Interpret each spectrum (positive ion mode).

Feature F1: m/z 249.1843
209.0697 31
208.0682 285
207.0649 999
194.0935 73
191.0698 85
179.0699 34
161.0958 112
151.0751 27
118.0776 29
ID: Tentative composition C16H25O2+. This scan alone may not settle the call. Much of the strong signal is not assigned to this ion. Observed at 11.1 min.

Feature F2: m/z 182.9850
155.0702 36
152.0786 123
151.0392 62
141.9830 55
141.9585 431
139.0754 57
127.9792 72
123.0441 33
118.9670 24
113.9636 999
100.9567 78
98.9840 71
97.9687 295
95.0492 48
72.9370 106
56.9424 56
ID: Likely inorganic or metal-containing ion. Observed at 11.0 min.

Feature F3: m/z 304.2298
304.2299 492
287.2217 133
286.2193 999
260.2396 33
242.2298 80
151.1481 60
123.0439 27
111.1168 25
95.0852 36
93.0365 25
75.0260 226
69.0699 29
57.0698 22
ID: Precursor loses H2O to 286.2193. Ranked ion formulas (unconfirmed): C16H34NO2S+, score 0.73. If right, neutral C16H33NO2S, [M+H]+. Assuming C16H34NO2S+: assigned ions: 286.2193 C16H32NOS+, 151.1481 C11H19+, 75.0260 C3H7S+. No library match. Observed at 11.1 min.

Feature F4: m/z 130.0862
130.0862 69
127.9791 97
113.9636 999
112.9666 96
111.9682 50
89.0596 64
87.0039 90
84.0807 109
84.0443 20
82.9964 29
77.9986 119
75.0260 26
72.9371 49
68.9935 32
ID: Likely formula C6H11NO2 ([M+H]+, ion C6H12NO2+). Much of the strong signal is not assigned to this ion. Observed at 11.1 min.

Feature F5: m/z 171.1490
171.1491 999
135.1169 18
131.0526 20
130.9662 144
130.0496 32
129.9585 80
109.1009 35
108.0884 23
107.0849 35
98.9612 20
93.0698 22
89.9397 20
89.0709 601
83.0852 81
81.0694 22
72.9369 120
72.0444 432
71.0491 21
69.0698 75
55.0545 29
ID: [M+H]+ of C9H18N2O; a weak lead is 3-Cyclohexyl-1,1-dimethylurea, CN(C)C(=O)NC1CCCCC1 or something close to it. Observed at 11.1 min.
Chance of each structure for C9H18N2O [M+H]+: 3-Cyclohexyl-1,1-dimethylurea, CN(C)C(=O)NC1CCCCC1: 0.40; none of these: 0.60
Fragment ions: 55.0545 C4H7+ (loss of C5H12N2O); 69.0698 C5H9+ (loss of C4H10N2O); 72.0444 C3H6NO+ (loss of C6H13N); 83.0852 C6H11+ (loss of C3H8N2O); 89.0709 C3H9N2O+ (loss of C6H10); 107.0849 C8H11+ (loss of CH8N2O); 109.1009 C8H13+ (loss of CH6N2O); 171.1491 C9H19N2O+ (precursor)

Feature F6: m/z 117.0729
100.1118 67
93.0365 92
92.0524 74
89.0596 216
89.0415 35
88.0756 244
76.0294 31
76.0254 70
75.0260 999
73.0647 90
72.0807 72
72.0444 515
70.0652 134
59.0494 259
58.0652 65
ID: Precursor loses C3H6 to 75.0260. No formula scored well. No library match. Observed at 11.1 min.

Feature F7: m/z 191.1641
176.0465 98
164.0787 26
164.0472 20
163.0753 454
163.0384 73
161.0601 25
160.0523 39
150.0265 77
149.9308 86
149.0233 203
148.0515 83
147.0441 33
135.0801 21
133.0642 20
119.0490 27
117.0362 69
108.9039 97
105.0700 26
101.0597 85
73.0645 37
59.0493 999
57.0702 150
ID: Likely formula C10H22O3 ([M+H]+, ion C10H23O3+). Class: Organooxygen compounds. This scan alone may not settle the call. Observed at 11.1 min.
Chance of each structure for C10H22O3 [M+H]+: 1-(1-butoxypropan-2-yloxy)propan-2-ol, CCCCOCC(C)OCC(C)O: 0.15; 3-(3-butoxypropoxy)propan-1-ol, CCCCOCCCOCCCO (in silico): 0.03; none of these: 0.82
Fragment ions: 57.0702 C4H9+ (loss of C6H14O3); 59.0493 C3H7O+ (loss of C7H16O2); 101.0597 C5H9O2+ (loss of C5H14O)

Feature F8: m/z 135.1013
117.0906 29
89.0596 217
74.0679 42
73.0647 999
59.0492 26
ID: [M+H]+ of C6H14O3, probably 2-(2-Ethoxyethoxy)ethanol, CCOCCOCCO. Observed at 11.1 min.
Chance of each structure for C6H14O3 [M+H]+: 2-(2-Ethoxyethoxy)ethanol, CCOCCOCCO: 0.80; none of these: 0.20
Fragment ions: 73.0647 C4H9O+ (*CCOCC); 89.0596 C4H9O2+ (loss of C2H6O)

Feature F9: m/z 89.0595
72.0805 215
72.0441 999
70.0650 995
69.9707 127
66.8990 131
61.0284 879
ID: Precursor loses C2H4 to 61.0284. Small ions: 61.0284 C2H5O2+. No formula scored well. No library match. Observed at 11.1 min.

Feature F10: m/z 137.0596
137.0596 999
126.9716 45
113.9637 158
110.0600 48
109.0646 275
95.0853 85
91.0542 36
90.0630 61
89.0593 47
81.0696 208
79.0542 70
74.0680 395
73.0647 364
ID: The ion is C8H9O2+. May be an in-source fragment. Observed at 11.0 min.

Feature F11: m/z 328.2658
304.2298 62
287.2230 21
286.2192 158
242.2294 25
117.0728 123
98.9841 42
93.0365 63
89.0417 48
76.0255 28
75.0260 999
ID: Precursor loses C3H6 to 286.2192. Ranked ion formulas (unconfirmed): C19H38NOS+, score 0.31. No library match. Observed at 10.9 min.

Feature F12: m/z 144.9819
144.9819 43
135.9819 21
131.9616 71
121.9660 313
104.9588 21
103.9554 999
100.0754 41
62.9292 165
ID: Likely inorganic or metal-containing ion. Observed at 10.9 min.

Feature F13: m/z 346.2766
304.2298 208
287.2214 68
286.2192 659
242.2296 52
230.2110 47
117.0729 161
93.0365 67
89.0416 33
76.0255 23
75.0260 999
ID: Precursor loses C3H6 to 304.2298. Ranked ion formulas (unconfirmed): C19H40NO2S+, score 0.21. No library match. Observed at 11.0 min.

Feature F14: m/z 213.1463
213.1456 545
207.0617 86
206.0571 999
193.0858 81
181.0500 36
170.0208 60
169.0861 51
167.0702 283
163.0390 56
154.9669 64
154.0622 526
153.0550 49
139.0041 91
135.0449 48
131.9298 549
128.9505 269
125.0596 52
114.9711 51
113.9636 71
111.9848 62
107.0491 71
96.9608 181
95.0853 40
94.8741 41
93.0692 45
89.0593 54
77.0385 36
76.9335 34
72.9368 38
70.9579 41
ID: Tentative composition C10H22NaO3+. Another ion of the same compound would help confirm this. Much of the strong signal is not assigned to this ion. Observed at 11.1 min.

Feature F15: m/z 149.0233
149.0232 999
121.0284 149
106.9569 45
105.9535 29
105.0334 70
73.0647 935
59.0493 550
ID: The ion is C8H5O3+. This scan alone may not settle the call. Much of the strong signal is not assigned to this ion. Observed at 11.0 min.

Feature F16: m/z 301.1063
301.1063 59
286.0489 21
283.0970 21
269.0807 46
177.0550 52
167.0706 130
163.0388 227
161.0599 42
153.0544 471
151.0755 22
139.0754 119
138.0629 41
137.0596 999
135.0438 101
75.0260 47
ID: [M+H]+ of C17H16O5; a weak lead is 4-Hydroxyhomopterocarpin, COc1ccc2c(c1)OC1c3ccc(OC)c(O)c3OCC21 or something close to it. Observed at 11.1 min.
Fragment ions: 135.0438 C8H7O2+ (loss of C9H10O3); 137.0596 C8H9O2+ (loss of C9H8O3); 139.0754 C8H11O2+ (loss of C9H6O3); 153.0544 C8H9O3+ (loss of C9H8O2); 161.0599 C10H9O2+ (loss of C7H8O3); 163.0388 C9H7O3+ (loss of C8H10O2); 167.0706 C9H11O3+ (loss of C8H6O2); 177.0550 C10H9O3+ (loss of C7H8O2); 269.0807 C16H13O4+ (loss of CH4O); 301.1063 C17H17O5+ (precursor)

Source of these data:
Listed for the study as a whole: Aspergillaceae sp., Meruliaceae sp.
MS platform: Q Exactive Plus
Sample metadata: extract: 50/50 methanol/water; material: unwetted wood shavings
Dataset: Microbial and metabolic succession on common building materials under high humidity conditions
